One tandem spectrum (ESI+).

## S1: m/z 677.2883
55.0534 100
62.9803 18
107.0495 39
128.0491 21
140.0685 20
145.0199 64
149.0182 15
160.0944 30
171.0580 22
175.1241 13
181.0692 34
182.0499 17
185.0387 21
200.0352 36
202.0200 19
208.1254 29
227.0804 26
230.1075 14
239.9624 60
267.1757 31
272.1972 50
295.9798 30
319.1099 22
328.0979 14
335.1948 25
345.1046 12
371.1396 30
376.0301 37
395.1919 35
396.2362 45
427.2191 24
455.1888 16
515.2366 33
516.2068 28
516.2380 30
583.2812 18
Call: Losses from the precursor: C6H10O5 to 515.2366. Fragments with one fitting formula: 55.0534 C4H7+. RT 1.6 min.

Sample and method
Source: Antarctic bacteria
Acquired on: Agilent QTOF
Title: Genomic and metabolomic analysis of Antarctic bacteria revealed culture and elicitation conditions for the production of antimicrobial compounds
